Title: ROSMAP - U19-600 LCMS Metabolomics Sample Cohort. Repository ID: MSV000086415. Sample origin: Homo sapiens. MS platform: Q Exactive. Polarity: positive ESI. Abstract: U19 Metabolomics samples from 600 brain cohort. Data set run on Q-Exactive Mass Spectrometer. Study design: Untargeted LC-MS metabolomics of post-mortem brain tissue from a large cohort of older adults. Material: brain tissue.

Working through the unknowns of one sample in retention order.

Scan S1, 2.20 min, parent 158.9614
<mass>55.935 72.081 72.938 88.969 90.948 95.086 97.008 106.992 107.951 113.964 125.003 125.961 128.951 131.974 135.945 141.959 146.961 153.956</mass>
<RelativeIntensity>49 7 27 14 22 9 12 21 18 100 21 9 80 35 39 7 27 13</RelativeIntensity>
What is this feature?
Likely inorganic or metal-containing ion.

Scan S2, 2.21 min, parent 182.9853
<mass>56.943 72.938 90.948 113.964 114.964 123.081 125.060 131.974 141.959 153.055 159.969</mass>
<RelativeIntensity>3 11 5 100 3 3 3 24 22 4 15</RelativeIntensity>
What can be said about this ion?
Likely inorganic or metal-containing ion.

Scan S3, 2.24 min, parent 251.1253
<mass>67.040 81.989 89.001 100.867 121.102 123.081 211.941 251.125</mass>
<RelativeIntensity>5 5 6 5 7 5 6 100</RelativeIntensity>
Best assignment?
The ion is C12H20NaO4+. A better scan would help confirm this.

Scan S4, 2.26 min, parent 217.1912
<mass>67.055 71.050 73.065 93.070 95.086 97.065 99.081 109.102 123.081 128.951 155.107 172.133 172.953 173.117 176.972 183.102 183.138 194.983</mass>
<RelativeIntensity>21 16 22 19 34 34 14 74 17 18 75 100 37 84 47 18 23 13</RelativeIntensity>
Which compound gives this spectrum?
Best ion formula, uncertain: C11H25N2O2+. Some main peaks are unassigned, so the spectrum may be mixed.

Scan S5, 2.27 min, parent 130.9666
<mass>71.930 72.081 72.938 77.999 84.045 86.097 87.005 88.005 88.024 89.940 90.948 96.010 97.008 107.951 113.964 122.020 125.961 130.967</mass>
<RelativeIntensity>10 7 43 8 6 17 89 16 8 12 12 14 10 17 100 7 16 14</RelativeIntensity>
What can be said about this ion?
Reads as iron adduct ion (FeC2H5NO2+).

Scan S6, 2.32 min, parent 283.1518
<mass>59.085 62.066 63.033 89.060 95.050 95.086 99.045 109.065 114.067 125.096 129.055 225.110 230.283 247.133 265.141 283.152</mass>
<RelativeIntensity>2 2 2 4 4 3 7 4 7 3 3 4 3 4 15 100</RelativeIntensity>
<annotation>"C4H11+" "" "" "C4H9O2+ loss of C9H15NaO3" "C6H7O+ loss of C7H17NaO4" "C7H11+ loss of C6H13NaO5" "C5H7O2+ loss of C8H17NaO3" "C7H9O+ loss of C6H15NaO4" "" "C8H13O+ loss of C5H11NaO4" "C6H9O3+ loss of C7H15NaO2" "C10H18NaO4+ loss of C3H6O" "" "" "C13H22NaO4+ loss of H2O" "C13H24NaO5+ precursor"</annotation>
Which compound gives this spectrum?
Likely formula C13H24O5 ([M+Na]+, ion C13H24NaO5+). A better scan would help confirm this.

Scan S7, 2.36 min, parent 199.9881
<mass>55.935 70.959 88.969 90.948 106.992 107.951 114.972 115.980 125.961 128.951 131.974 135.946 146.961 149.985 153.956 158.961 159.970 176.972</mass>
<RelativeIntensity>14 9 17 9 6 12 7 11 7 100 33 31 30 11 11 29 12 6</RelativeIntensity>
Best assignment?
Likely inorganic or metal-containing ion.

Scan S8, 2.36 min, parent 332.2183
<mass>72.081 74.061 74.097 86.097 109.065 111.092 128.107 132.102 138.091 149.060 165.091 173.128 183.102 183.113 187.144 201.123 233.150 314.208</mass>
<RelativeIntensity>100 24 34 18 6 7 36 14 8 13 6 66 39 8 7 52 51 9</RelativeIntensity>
<annotation>"C4H10N+" "C3H8NO+" "C4H12N+" "C5H12N+" "C7H9O+" "C6H11N2+" "C7H14NO+" "C6H14NO2+" "C8H12NO+ loss of C7H18N2O4" "C9H9O2+ loss of C6H21N3O3" "C10H13O2+ loss of C5H17N3O3" "C8H17N2O2+ loss of C7H13NO3" "C10H15O3+ loss of C5H15N3O2" "C9H15N2O2+ loss of C6H15NO3" "C9H19N2O2+ loss of C6H11NO3" "C9H17N2O3+ loss of C6H13NO2" "C10H21N2O4+ loss of C5H9NO" "C15H28N3O4+ loss of H2O"</annotation>
Best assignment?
Likely formula C15H29N3O5 ([M+H]+, ion C15H30N3O5+). Class: Polypeptides.
Ranked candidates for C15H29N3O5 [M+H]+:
- Val-Thr-Leu, CC(C)CC(NC(=O)C(NC(=O)C(N)C(C)C)C(C)O)C(=O)O, p=16%
- Val-Thr-Ile, CCC(C)C(NC(=O)C(NC(=O)C(N)C(C)C)C(C)O)C(=O)O, p=6%
- none of these, p=78%

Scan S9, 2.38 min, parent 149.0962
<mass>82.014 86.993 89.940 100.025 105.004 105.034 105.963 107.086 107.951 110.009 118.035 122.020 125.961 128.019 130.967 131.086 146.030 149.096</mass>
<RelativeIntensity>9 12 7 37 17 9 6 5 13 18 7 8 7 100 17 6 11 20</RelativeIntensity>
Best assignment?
Best ion formula, uncertain: C10H13O+. Some main peaks are unassigned, so the spectrum may be mixed.

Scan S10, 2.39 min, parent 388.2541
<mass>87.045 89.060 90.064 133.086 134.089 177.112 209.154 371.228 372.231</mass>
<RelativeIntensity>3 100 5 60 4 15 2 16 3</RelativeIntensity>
<annotation>"" "C4H9O2+" "" "C6H13O3+" "" "C8H17O4+" "" "C16H35O9+ loss of NH3" ""</annotation>
What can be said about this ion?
Likely Octaethylene glycol, OCCOCCOCCOCCOCCOCCOCCOCCO (C16H34O9, [M+NH4]+). Class: Organooxygen compounds.
Ranked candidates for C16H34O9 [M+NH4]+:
- Octaethylene glycol, OCCOCCOCCOCCOCCOCCOCCOCCO, p=90%
- none of these, p=10%

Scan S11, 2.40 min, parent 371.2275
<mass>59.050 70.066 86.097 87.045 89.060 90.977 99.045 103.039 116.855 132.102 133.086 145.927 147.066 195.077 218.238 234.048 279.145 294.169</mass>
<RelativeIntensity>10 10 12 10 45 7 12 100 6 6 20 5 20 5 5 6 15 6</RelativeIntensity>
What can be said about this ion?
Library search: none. Formula: undetermined. Low-mass fragments fit 147.066 C6H11O4+, 133.086 C6H13O3+, 132.102 C6H14NO2+, 103.039 C4H7O3+, 99.045 C5H7O2+, 89.060 C4H9O2+, 87.045 C4H7O2+.

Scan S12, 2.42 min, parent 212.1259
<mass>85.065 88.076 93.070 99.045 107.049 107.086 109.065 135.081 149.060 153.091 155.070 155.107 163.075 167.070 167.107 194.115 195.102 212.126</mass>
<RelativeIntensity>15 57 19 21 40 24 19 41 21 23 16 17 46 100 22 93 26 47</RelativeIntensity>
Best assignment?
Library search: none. Formula: undetermined. Losses from the precursor: H2O to 194.115. Low-mass fragments fit 88.076 C4H10NO+, 85.065 C5H9O+.

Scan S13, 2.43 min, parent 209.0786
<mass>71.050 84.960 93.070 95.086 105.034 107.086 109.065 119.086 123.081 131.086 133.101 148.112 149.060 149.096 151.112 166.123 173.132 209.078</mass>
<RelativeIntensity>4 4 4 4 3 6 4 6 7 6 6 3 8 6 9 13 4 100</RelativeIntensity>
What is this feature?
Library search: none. Formula: undetermined. Low-mass fragments fit 123.081 C8H11O+, 109.065 C7H9O+, 107.086 C8H11+, 95.086 C7H11+, 93.070 C7H9+.

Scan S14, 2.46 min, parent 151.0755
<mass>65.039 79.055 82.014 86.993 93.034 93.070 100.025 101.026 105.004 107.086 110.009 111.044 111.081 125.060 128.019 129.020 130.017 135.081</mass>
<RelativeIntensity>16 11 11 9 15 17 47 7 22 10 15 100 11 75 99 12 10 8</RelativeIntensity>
<annotation>"C5H5+ loss of C4H6O2" "C6H7+ loss of C3H4O2" "" "" "C6H5O+ loss of C3H6O" "C7H9+ loss of C2H2O2" "" "" "" "C8H11+ loss of CO2" "" "C6H7O2+ loss of C3H4" "" "C7H9O2+ loss of C2H2" "" "" "" ""</annotation>
Annotation?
Best ion formula, uncertain: C9H11O2+.

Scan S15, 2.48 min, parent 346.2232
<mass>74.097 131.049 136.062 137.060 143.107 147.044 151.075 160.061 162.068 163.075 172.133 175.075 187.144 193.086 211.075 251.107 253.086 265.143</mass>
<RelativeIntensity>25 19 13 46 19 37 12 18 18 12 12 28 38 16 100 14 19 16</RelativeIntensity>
<annotation>"" "C9H7O+" "" "C8H9O2+" "C8H15O2+" "C9H7O2+ loss of C8H25NO4" "C9H11O2+ loss of C8H21NO4" "C6H10NO4+ loss of C11H22O2" "C10H10O2+•" "C10H11O2+ loss of C7H21NO4" "C9H18NO2+ loss of C8H14O4" "C11H11O2+ loss of C6H21NO4" "" "" "" "" "" "C15H21O4+ loss of C2H11NO2"</annotation>
What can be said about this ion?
Best ion formula, uncertain: C17H32NO6+. A better scan would help confirm this.
